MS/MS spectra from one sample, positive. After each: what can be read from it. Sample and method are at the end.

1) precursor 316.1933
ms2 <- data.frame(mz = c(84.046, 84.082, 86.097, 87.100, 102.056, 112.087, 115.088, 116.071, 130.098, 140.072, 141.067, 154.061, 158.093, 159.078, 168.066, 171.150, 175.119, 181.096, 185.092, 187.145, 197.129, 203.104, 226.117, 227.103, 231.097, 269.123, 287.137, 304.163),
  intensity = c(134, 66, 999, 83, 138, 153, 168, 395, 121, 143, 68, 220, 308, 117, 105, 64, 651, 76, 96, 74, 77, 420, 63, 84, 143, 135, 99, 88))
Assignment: Small ions: 140.072 C7H10NO2+, 116.071 C5H10NO2+, 115.088 C5H11N2O+, 112.087 C5H10N3+, 102.056 C4H8NO2+, 86.097 C5H12N+. Often a marker: 86.097 (leucine or isoleucine immonium); isomers are possible. Retention 3.0 min.

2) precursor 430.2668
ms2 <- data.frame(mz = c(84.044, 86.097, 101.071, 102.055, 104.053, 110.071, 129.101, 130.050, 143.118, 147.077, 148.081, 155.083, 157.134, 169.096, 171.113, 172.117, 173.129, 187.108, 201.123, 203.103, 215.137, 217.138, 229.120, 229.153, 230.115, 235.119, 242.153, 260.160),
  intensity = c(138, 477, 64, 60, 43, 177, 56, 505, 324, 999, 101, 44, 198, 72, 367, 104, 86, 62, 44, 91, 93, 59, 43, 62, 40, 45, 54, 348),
  label = c("C4H6NO+", "C5H12N+", "C4H9N2O+", "C4H8NO2+", NA, "C5H8N3+", NA, "C5H8NO3+", "C7H15N2O+", "C5H11N2O3+", NA, "C7H11N2O2+", "C8H17N2O+", NA, "C8H15N2O2+", NA, "C8H17N2O2+", "C8H15N2O3+", NA, "C8H15N2O4+", NA, NA, NA, NA, NA, NA, NA, "C11H22N3O4+ loss of C8H14N2O2"))
Assignment: Likely formula C19H35N5O6 ([M+H]+, ion C19H36N5O6+). (p = 0.87). Retention 3.1 min.

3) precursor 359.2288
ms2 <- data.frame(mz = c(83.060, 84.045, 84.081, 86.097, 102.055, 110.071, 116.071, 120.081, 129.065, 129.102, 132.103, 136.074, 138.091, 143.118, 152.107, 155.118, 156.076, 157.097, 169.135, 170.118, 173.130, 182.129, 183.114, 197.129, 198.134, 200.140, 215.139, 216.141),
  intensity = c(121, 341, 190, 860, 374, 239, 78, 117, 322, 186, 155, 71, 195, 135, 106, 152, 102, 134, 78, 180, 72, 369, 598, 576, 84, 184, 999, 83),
  label = c("C4H7N2+", "C4H6NO+", "C5H10N+", "C5H12N+", "C4H8NO2+", "C5H8N3+", "C5H10NO2+", "C8H10N+", "C5H9N2O2+", "C6H13N2O+", NA, NA, "C8H12NO+", "C7H15N2O+", "C9H14NO+", "C8H15N2O+", NA, "C7H13N2O2+", "C9H17N2O+ loss of C7H14N2O4", "C9H16NO2+ loss of C7H15N3O3", NA, "C9H16N3O+ loss of C7H15NO4", "C9H15N2O2+ loss of C7H16N2O3", "C10H17N2O2+ loss of C6H14N2O3", NA, "C9H18N3O2+ loss of C7H13NO3", "C10H19N2O3+ loss of C6H12N2O2", NA))
Assignment: Tentative composition C16H31N4O5+. A better scan would help confirm this. (p = 0.54). Retention 3.3 min.

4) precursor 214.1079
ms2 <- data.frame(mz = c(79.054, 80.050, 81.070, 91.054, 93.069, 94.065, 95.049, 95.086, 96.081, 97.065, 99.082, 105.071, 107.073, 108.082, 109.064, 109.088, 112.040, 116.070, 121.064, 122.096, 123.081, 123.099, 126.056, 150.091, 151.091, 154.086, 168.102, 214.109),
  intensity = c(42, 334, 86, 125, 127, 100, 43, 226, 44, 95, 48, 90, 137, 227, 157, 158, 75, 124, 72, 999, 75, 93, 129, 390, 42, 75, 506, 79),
  label = c("C6H7+ loss of C4H9NO4", "C5H6N+ loss of C5H10O4", "C6H9+ loss of C4H7NO4", "C7H7+ loss of C3H9NO4", "C7H9+ loss of C3H7NO4", "C6H8N+ loss of C4H8O4", "C6H7O+ loss of C4H9NO3", "C7H11+ loss of C3H5NO4", "C6H10N+ loss of C4H6O4", "C6H9O+ loss of C4H7NO3", NA, "C8H9+ loss of C2H7NO4", "C7H9N+•", "C7H10N+ loss of C3H6O4", NA, NA, "C5H6NO2+ loss of C5H10O2", NA, NA, "C8H12N+ loss of C2H4O4", "C8H11O+ loss of C2H5NO3", NA, "C6H8NO2+ loss of C4H8O2", "C9H12NO+ loss of CH2O2 + H2O", NA, "C8H12NO2+ loss of C2H4O2", "C9H14NO2+ loss of CH2O2", "C10H16NO4+ precursor"))
Assignment: [M+H]+ of C10H15NO4; best candidate, uncertain: kainic acid, C=C(C)C1CNC(C(=O)O)C1CC(=O)O. (p = 0.52). Retention 1.5 min.
Chance of each structure for C10H15NO4 [M+H]+: kainic acid, C=C(C)C1CNC(C(=O)O)C1CC(=O)O (52%); CC1(C)OC(=O)CC2C(C(=O)O)NCC21 (16%); C=C(C)C1CNC(CC(=O)O)(C(=O)O)C1 (7%); something else (25%)

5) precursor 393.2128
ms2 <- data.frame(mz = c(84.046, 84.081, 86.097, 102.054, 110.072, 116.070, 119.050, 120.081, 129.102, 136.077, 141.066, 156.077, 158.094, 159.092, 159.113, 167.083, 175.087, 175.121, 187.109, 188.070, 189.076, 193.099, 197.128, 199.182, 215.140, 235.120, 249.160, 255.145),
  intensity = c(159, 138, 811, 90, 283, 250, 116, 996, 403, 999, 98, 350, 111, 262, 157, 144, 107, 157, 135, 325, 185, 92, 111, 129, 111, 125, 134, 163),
  label = c(NA, "C5H10N+", "C5H12N+", NA, "C5H8N3+", "C5H10NO2+", "C8H7O+", "C8H10N+", "C6H13N2O+", "C8H10NO+", "C6H9N2O2+", "C6H10N3O2+", NA, "C10H11N2+", "C7H15N2O2+", NA, "C10H11N2O+", NA, NA, "C11H10NO2+", "C8H13O5+", NA, "C10H17N2O2+ loss of C9H12N2O3", NA, "C10H19N2O3+ loss of C9H10N2O2", "C11H15N4O2+ loss of C8H14O3", "C14H21N2O2+ loss of C5H8N2O3", "C11H19N4O3+ loss of C8H10O2"))
Assignment: Tentative composition C19H29N4O5+. A better scan would help confirm this. (p = 0.65). Retention 3.5 min.

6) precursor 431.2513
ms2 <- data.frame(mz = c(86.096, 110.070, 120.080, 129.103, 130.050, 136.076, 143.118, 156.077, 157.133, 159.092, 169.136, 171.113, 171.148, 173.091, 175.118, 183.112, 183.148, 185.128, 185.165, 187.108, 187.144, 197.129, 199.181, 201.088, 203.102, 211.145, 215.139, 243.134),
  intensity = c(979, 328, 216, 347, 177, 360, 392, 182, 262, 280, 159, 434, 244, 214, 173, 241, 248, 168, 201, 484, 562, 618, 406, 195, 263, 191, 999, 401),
  label = c("C5H12N+", NA, "C8H10N+", "C6H13N2O+", "C5H8NO3+", "C8H10NO+", "C7H15N2O+", "C6H10N3O2+", NA, "C10H11N2+", NA, "C8H15N2O2+", NA, NA, NA, "C9H15N2O2+", NA, "C9H17N2O2+", "C10H21N2O+", "C8H15N2O3+", "C9H19N2O2+", "C10H17N2O2+", "C11H23N2O+", "C8H13N2O4+", "C8H15N2O4+", "C11H19N2O2+", "C10H19N2O3+", "C11H19N2O4+ loss of C8H16N2O3"))
Assignment: Likely formula C19H34N4O7 ([M+H]+, ion C19H35N4O7+). A better scan would help confirm this. (p = 0.82). Retention 3.4 min.

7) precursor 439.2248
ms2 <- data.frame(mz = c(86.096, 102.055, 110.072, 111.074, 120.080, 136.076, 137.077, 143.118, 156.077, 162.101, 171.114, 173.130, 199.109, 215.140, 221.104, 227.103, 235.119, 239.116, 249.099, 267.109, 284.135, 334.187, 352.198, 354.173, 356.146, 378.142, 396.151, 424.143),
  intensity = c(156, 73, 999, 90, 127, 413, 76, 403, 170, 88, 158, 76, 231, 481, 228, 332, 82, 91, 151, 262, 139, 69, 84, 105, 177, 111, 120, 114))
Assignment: Small ions: 156.077 C6H10N3O2+, 143.118 C7H15N2O+, 120.080 C8H10N+, 102.055 C4H8NO2+, 86.096 C5H12N+. Often a marker: 86.096 (leucine or isoleucine immonium); isomers are possible. Retention 3.2 min.

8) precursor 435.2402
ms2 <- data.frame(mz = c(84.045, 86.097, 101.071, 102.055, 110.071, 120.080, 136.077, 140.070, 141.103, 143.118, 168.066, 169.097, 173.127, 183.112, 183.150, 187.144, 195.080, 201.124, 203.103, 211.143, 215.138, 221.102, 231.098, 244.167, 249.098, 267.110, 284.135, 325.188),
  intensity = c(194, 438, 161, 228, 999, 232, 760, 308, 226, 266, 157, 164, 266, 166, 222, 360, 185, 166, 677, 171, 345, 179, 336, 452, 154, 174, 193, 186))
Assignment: Small ions: 168.066 C8H10NO3+, 141.103 C7H13N2O+, 136.077 C8H10NO+, 120.080 C8H10N+, 110.071 C5H8N3+, 102.055 C4H8NO2+, 101.071 C4H9N2O+, 86.097 C5H12N+, 84.045 C4H6NO+. Often a marker: 136.077 (tyrosine immonium), 120.080 (phenylalanine immonium), 110.071 (histidine immonium); isomers are possible. Retention 3.2 min.

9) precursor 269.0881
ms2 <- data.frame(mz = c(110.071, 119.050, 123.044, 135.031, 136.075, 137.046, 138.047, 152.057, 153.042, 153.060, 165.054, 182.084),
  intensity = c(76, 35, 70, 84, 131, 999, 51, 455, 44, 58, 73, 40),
  label = c("C5H8N3+ loss of C5H5NO5", NA, "C7H7O2+ loss of C3H6N4O3", "C5H3N4O+ loss of C5H10O4", "C8H10NO+ loss of C2H3N3O4", "C5H5N4O+ loss of C5H8O4", NA, NA, "C5H5N4O2+ loss of C5H8O3", NA, NA, NA))
Assignment: [M+H]+ of C10H12N4O5; best candidate, uncertain: Inosine, O=c1nc[nH]c2c1ncn2C1OC(CO)C(O)C1O. (p = 0.51). Retention 1.0 min.
Chance of each structure for C10H12N4O5 [M+H]+: Inosine, O=c1nc[nH]c2c1ncn2C1OC(CO)C(O)C1O (51%); Allopurinol riboside, OCC1OC(n2ncc3c(O)ncnc32)C(O)C1O (15%); something else (34%)

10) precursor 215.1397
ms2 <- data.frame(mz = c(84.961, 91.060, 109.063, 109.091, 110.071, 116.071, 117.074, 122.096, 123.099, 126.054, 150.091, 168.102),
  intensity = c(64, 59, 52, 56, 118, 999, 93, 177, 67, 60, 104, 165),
  label = c(NA, NA, NA, NA, NA, "C5H10NO2+ loss of C5H9NO", NA, "C8H12N+ loss of C2H7NO3", NA, NA, "C9H12NO+ loss of CH7NO2", "C9H14NO2+ loss of CH5NO"))
Assignment: Tentative composition C10H19N2O3+. (p = 0.78). Retention 1.4 min.

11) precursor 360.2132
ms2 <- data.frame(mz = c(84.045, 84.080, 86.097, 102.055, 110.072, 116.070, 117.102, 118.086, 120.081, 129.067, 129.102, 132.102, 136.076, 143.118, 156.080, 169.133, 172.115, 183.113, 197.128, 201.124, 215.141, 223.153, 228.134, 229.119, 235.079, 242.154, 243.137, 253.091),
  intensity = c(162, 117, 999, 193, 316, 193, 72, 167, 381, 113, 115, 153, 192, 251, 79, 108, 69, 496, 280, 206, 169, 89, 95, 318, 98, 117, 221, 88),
  label = c("C4H6NO+", "C5H10N+", "C5H12N+", "C4H8NO2+", "C5H8N3+", "C5H10NO2+", "C5H13N2O+", "C5H12NO2+", "C8H10N+", "C5H9N2O2+", "C6H13N2O+", "C6H14NO2+", "C8H10NO+", "C7H15N2O+", NA, "C9H17N2O+ loss of C7H13NO5", NA, "C9H15N2O2+ loss of C7H15NO4", "C10H17N2O2+ loss of C6H13NO4", "C9H17N2O3+ loss of C7H13NO3", "C10H19N2O3+ loss of C6H11NO3", NA, "C10H18N3O3+ loss of C6H12O3", "C10H17N2O4+ loss of C6H13NO2", NA, NA, "C14H17N3O+•", NA))
Assignment: Likely formula C16H29N3O6 ([M+H]+, ion C16H30N3O6+). (p = 0.86). Retention 3.5 min.

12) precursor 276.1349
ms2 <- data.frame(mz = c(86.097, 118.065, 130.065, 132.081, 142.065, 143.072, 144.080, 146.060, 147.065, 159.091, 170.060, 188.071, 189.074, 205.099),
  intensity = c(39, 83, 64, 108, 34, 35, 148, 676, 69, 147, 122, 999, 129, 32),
  label = c(NA, "C8H8N+ loss of C6H10N2O3", "C9H8N+ loss of C5H10N2O3", "C9H10N+ loss of C5H8N2O3", NA, NA, "C10H10N+ loss of C4H8N2O3", "C9H8NO+ loss of C5H10N2O2", NA, "C10H11N2+ loss of C4H7NO3", "C11H8NO+ loss of C3H10N2O2", "C11H10NO2+ loss of C3H8N2O", NA, NA))
Assignment: Likely Alanyl-tryptophan, CC(N)C(=O)NC(Cc1c[nH]c2ccccc12)C(=O)O or a close isomer (C14H17N3O3, [M+H]+). Likely class: Carboxylic acids and derivatives. (p = 0.71). Retention 3.3 min.
Chance of each structure for C14H17N3O3 [M+H]+: Alanyl-tryptophan, CC(N)C(=O)NC(Cc1c[nH]c2ccccc12)C(=O)O (71%); something else (29%)

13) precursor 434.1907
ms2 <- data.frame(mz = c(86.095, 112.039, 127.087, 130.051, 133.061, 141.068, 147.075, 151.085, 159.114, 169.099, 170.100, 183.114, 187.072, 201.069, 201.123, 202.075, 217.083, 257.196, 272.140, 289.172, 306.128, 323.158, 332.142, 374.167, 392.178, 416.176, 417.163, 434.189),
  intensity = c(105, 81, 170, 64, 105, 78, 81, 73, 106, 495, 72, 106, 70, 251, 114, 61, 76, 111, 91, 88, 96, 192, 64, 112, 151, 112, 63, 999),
  label = c(NA, "C5H6NO2+", "C6H11N2O+", NA, "C4H9N2O3+", NA, NA, NA, "C7H15N2O2+", NA, NA, "C9H15N2O2+", "C7H11N2O4+", NA, "C9H17N2O3+", NA, "C9H17N2S2+", NA, NA, NA, "C15H20N3O2S+ loss of C2H12N2O2S", "C12H27N4O2S2+ loss of C5H5NO2", "C9H26N5O4S2+ loss of C8H6", "C15H28N5O2S2+ loss of C2H4O2", "C15H30N5O3S2+ loss of C2H2O", NA, "C17H29N4O4S2+ loss of NH3", "C17H32N5O4S2+ precursor"))
Assignment: Likely formula C17H31N5O4S2 ([M+H]+, ion C17H32N5O4S2+). A better scan would help confirm this. (p = 0.73). Retention 1.1 min.

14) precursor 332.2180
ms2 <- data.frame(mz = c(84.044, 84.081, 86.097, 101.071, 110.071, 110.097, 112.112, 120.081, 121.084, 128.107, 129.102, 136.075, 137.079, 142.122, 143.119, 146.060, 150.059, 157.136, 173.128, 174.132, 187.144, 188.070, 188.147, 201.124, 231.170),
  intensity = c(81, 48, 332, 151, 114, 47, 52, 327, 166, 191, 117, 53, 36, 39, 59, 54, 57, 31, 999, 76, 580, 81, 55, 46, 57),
  label = c("C4H6NO+", "C5H10N+", "C5H12N+", "C4H9N2O+", "C5H8N3+", "C7H12N+", "C7H14N+", "C8H10N+", NA, "C7H14NO+", "C6H13N2O+", NA, NA, NA, "C7H15N2O+ loss of C8H15NO4", "C9H8NO+ loss of C6H22N2O4", NA, NA, "C8H17N2O2+ loss of C7H13NO3", NA, "C9H19N2O2+ loss of C6H11NO3", NA, NA, "C9H17N2O3+ loss of C6H13NO2", "C11H23N2O3+ loss of C4H7NO2"))
Assignment: Likely formula C15H29N3O5 ([M+H]+, ion C15H30N3O5+). (p = 0.96). Retention 3.4 min.
Chance of each structure for C15H29N3O5 [M+H]+: Thr-Val-Ile, CCC(C)C(NC(=O)C(NC(=O)C(N)C(C)O)C(C)C)C(=O)O (19%); Thr-Val-Leu, CC(C)CC(NC(=O)C(NC(=O)C(N)C(C)O)C(C)C)C(=O)O (17%); something else (64%)

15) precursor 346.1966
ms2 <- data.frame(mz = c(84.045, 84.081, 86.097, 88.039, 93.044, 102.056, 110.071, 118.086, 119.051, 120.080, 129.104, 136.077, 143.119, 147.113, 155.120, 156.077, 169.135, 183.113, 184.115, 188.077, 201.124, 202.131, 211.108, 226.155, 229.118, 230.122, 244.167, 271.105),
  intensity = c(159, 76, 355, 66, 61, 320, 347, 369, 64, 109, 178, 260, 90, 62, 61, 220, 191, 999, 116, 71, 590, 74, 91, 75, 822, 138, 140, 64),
  label = c("C4H6NO+", "C5H10N+", "C5H12N+", "C3H6NO2+", "C5H5N2+", "C4H8NO2+", "C5H8N3+", "C5H12NO2+", NA, "C8H10N+", NA, "C8H10NO+", NA, "C6H15N2O2+ loss of C9H13NO4", NA, "C6H10N3O2+ loss of C9H18O4", NA, "C9H15N2O2+ loss of C6H13NO4", NA, NA, "C9H17N2O3+ loss of C6H11NO3", NA, "C10H15N2O3+ loss of C5H13NO3", "C11H20N3O2+ loss of C4H8O4", "C10H17N2O4+ loss of C5H11NO2", NA, "C11H22N3O3+ loss of C4H6O3", NA))
Assignment: [M+H]+ of C15H27N3O6; a weak lead is Glu-Val-Val, CC(C)C(NC(=O)C(NC(=O)C(N)CCC(=O)O)C(C)C)C(=O)O or something close to it. (p = 0.51). Retention 3.1 min.
Chance of each structure for C15H27N3O6 [M+H]+: Glu-Val-Val, CC(C)C(NC(=O)C(NC(=O)C(N)CCC(=O)O)C(C)C)C(=O)O (37%); something else (63%)

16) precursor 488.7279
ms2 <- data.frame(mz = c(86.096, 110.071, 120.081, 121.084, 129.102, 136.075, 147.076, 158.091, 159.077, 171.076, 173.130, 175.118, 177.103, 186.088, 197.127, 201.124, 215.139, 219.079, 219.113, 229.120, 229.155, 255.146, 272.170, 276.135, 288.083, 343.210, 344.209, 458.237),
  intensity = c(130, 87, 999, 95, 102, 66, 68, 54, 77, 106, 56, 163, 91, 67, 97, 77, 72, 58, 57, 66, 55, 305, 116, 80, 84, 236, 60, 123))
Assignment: Small ions: 171.076 C7H11N2O3+, 159.077 C6H11N2O3+, 147.076 C5H11N2O3+, 120.081 C8H10N+, 110.071 C5H8N3+, 86.096 C5H12N+. Often a marker: 120.081 (phenylalanine immonium); isomers are possible. Retention 3.3 min.

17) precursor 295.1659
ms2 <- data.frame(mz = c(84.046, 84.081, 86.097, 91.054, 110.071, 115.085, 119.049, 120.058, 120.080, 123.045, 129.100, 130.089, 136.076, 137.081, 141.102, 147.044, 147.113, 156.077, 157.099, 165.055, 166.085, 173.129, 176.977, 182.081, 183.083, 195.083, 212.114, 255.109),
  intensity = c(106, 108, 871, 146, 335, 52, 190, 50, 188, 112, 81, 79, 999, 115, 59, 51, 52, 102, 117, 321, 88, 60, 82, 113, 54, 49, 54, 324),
  label = c(NA, "C5H10N+", "C5H12N+", "C7H7+", NA, NA, "C8H7O+ loss of C7H16N2O3", NA, "C8H10N+ loss of C7H13NO4", NA, NA, NA, "C8H10NO+ loss of C7H13NO3", NA, "C7H13N2O+ loss of C8H10O3", "C9H7O2+ loss of C6H16N2O2", "C6H15N2O2+ loss of C9H8O2", NA, NA, "C9H9O3+ loss of C6H14N2O", NA, "C8H17N2O2+ loss of C7H6O2", NA, "C9H12NO3+ loss of C6H11NO", NA, NA, NA, NA))
Assignment: [M+H]+ of C15H22N2O4; a weak lead is H-Leu-Tyr-OH, CC(C)CC(N)C(=O)NC(Cc1ccc(O)cc1)C(=O)O or something close to it. (p = 0.55). Retention 3.2 min.
Chance of each structure for C15H22N2O4 [M+H]+: H-Leu-Tyr-OH, CC(C)CC(N)C(=O)NC(Cc1ccc(O)cc1)C(=O)O (55%); Ile-Tyr, CCC(C)C(N)C(=O)NC(Cc1ccc(O)cc1)C(=O)O (9%); something else (36%)

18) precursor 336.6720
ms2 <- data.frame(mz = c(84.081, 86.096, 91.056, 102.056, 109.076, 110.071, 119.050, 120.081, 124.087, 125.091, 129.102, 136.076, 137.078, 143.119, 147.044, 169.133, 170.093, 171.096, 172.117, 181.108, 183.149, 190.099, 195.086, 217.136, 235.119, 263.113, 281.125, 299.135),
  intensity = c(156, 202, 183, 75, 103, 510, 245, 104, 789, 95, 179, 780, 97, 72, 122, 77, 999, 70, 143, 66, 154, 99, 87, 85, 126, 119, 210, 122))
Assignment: Small ions: 124.087 C6H10N3+, 120.081 C8H10N+, 110.071 C5H8N3+, 109.076 C6H9N2+, 102.056 C4H8NO2+, 86.096 C5H12N+, 84.081 C5H10N+. Often a marker: 110.071 (histidine immonium), 86.096 (leucine or isoleucine immonium), 84.081 (lysine or pipecolate immonium); isomers are possible. Retention 3.2 min.

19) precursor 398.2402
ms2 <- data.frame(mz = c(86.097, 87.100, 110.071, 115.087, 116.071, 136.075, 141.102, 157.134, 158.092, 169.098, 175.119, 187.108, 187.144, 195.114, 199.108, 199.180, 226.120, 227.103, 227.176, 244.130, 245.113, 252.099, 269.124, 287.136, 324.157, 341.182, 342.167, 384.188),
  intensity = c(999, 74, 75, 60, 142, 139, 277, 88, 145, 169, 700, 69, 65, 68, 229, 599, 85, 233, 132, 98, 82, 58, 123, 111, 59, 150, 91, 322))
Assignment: Small ions: 169.098 C8H13N2O2+, 116.071 C5H10NO2+, 115.087 C5H11N2O+, 110.071 C5H8N3+, 86.097 C5H12N+. Often a marker: 86.097 (leucine or isoleucine immonium); isomers are possible. Candidate ion formulas, none certain: C18H32N5O5+ (score 0.13, explains 86%). Retention 3.4 min.

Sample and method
Organism or sample type: Kyphosus
Instrument: maXis
Preparation in this study: Digesta homogenized in 50% MeOH/H2O (1:20 w/v), extracted at 4 C, dried, reconstituted with sulfadimethoxine internal standard. Kinetex polar C18 column, water/acetonitrile with 0.1% formic acid, Bruker maXis HD qToF, ESI positive, DDA.
Method: polar C18, ESI positive, DDA, maXis HD
Extract: 50% MeOH/H2O
Gut section: hindgut 2
Material: gut digesta
Project: Fishgut Samples from Kona June 2019
